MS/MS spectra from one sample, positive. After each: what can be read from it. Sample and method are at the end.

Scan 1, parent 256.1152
89.0602:100[C4H9O2+] 133.0860:72 151.0966:7[C6H15O4+] 177.1122:9[C8H17O4+] 195.1227:5 239.1488:83 256.1146:9[precursor]
ID: Likely formula C10H19NO5 ([M+Na]+, ion C10H19NNaO5+). This ion alone may not settle the call. RT = 104 s

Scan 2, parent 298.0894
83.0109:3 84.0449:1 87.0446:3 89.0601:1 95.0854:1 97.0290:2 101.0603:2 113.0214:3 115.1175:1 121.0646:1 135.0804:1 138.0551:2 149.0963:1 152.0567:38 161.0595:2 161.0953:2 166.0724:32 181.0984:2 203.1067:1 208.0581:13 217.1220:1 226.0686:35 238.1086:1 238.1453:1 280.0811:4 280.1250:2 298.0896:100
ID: Likely formula C11H17NO7 ([M+Na]+, ion C11H17NNaO7+). RT = 81 s

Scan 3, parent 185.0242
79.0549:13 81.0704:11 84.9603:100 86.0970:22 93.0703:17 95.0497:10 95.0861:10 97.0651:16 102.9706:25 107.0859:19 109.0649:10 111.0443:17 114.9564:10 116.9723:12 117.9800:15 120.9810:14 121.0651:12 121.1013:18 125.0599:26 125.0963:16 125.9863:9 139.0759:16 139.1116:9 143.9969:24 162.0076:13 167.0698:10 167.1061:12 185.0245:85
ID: Small ions: 111.0443 C6H7O2+. RT = 65 s

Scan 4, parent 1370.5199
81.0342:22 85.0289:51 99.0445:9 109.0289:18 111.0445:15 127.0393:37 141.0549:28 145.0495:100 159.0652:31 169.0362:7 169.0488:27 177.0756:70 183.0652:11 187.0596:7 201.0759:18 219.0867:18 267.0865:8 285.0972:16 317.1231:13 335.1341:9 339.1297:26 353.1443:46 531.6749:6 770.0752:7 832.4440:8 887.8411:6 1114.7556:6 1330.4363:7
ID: Small ions: 159.0652 C7H11O4+, 145.0495 C6H9O4+, 141.0549 C7H9O3+, 127.0393 C6H7O3+, 111.0445 C6H7O2+, 109.0289 C6H5O2+, 99.0445 C5H7O2+, 85.0289 C4H5O2+. RT = 55 s

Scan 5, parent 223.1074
81.0705:5[C6H9+] 85.0290:6[C4H5O2+] 87.0446:14[C4H7O2+] 91.0546:4[C7H7+] 93.0705:6[C7H9+] 95.0861:4[C7H11+] 99.0446:6[C5H7O2+] 107.0859:9[C8H11+] 119.0163:13 119.0857:5[C9H11+] 120.0810:100[C8H10N+] 121.1015:9 123.0806:7 135.0806:6 139.0753:6[C8H11O2+] 145.1013:6 149.0710:9[C8H9N2O+] 149.0961:6[C10H13O+] 159.1169:9 163.0750:4[C10H11O2+] 163.0869:8[C9H11N2O+] 163.1117:14 165.0910:8[C10H13O2+] 167.0707:6[C9H11O3+] 177.1271:7 205.1227:11 208.0841:5 223.1080:20[precursor]
ID: Likely formula C11H14N2O3 ([M+H]+, ion C11H15N2O3+). RT = 99 s

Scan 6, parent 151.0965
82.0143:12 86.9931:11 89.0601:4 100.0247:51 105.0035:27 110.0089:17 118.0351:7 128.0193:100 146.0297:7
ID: Ion formula C6H15O4+; adduct and structure open. Much of the strong signal is not assigned to this ion. RT = 42 s

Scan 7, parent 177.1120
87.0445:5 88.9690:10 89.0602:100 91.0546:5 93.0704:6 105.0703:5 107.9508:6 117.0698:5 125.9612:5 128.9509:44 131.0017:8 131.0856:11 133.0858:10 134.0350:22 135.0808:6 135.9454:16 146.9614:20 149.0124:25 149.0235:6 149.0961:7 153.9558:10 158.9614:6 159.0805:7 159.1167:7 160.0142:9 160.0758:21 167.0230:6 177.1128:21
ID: Ion formula C8H17O4+; adduct and structure open. RT = 98 s

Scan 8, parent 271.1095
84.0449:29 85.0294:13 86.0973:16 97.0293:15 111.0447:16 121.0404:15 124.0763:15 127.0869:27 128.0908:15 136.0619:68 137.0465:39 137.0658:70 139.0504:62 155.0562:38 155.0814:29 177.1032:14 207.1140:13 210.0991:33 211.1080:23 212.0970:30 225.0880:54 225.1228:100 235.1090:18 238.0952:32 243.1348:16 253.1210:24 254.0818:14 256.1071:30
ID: Small ions: 155.0814 C7H11N2O2+, 139.0504 C6H7N2O2+, 136.0619 C5H6N5+, 127.0869 C6H11N2O+, 124.0763 C7H10NO+, 111.0447 C6H7O2+, 84.0449 C4H6NO+. RT = 37 s

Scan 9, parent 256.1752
87.0447:3 89.0603:100[C4H9O2+ (piece *CCOCCO)] 115.0562:5 133.0860:75 151.0965:6[C6H15O4+ (piece *OCCOCCOCCO)] 167.0856:7 177.1121:10[C8H17O4+ (piece *CCOCCOCCOCCO)] 195.1226:6[C8H19O5+ (piece *OCCOCCOCCOCCO)] 203.1084:4 204.9332:4 232.9287:10 239.1488:86[C10H23O6+] 250.9382:4
ID: Likely pentaethylene glycol, OCCOCCOCCOCCOCCO (C10H22O6, [M+NH4]+). RT = 70 s.
Ranked candidates for C10H22O6 [M+NH4]+: pentaethylene glycol, OCCOCCOCCOCCOCCO, p=0.90 | none of these, p=0.10

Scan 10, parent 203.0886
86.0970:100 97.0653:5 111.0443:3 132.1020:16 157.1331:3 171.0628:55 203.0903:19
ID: Precursor loses CH4O to 171.0628. RT = 70 s

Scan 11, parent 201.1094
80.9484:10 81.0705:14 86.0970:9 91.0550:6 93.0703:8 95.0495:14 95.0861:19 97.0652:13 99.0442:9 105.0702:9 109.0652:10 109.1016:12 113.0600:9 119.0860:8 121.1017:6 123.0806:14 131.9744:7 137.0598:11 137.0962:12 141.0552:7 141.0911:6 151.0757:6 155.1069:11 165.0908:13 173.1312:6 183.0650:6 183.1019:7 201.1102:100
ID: Small ions: 141.0552 C7H9O3+. RT = 79 s

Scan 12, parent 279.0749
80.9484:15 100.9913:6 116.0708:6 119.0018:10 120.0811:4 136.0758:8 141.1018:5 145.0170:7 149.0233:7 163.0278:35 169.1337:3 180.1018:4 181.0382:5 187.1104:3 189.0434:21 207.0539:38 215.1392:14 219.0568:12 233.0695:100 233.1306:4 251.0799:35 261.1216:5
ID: Precursor loses CO to 251.0799, CH2O2 to 233.0695. Small ions: 149.0233 C8H5O3+, 136.0758 C8H10NO+, 116.0708 C5H10NO2+. RT = 96 s

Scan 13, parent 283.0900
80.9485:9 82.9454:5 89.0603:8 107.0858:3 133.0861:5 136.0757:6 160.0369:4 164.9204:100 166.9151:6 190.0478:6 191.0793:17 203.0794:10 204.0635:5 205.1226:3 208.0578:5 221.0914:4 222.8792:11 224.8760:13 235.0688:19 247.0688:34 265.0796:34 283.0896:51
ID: Ion formula C10H16N2NaO6+; adduct and structure open. This ion alone may not settle the call. RT = 50 s

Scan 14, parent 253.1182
81.0707:5[C6H9+] 87.0446:17[C4H7O2+] 89.0602:29[C4H9O2+] 91.0546:6[C7H7+] 93.0704:5[C7H9+] 95.0862:5[C7H11+] 103.0394:46[C4H7O3+] 109.0652:5[C7H9O+] 119.0858:7[C9H11+] 120.0811:76[C8H10N+] 121.0864:7 131.0162:6 131.0704:9[C6H11O3+] 133.0860:17 137.0460:7 137.0600:7[C8H9O2+] 147.0807:6[C10H11O+] 151.0752:6[C9H11O2+] 162.0912:6[C10H12NO+] 166.0863:100[C9H12NO2+] 175.1112:7 179.0703:6[C10H11O3+] 189.0912:5 193.1228:5 207.1137:22[C11H15N2O2+] 235.1091:16[C12H15N2O3+] 235.1340:9 253.1202:28[precursor]
ID: [M+H]+ of C12H16N2O4; a weak lead is Ser-phe, NC(CO)C(=O)NC(Cc1ccccc1)C(=O)O or something close to it. Class: Carboxylic acids and derivatives. RT = 128 s

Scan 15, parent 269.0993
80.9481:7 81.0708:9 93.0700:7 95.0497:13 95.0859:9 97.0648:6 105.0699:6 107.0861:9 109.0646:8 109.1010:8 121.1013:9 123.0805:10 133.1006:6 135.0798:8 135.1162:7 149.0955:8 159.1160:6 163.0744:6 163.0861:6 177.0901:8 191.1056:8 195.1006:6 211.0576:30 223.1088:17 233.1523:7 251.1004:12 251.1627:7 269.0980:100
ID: Precursor loses C2H2O3 to 195.1006. Small ions: 109.1010 C8H13+, 109.0646 C7H9O+, 107.0861 C8H11+, 105.0699 C8H9+, 97.0648 C6H9O+, 95.0859 C7H11+, 95.0497 C6H7O+, 93.0700 C7H9+. RT = 86 s

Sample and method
Source given for the study: environmental samples
Mass spectrometer: Q Exactive
Sample metadata: material: seawater dissolved organic matter; extract: PPL solid-phase extraction
Title: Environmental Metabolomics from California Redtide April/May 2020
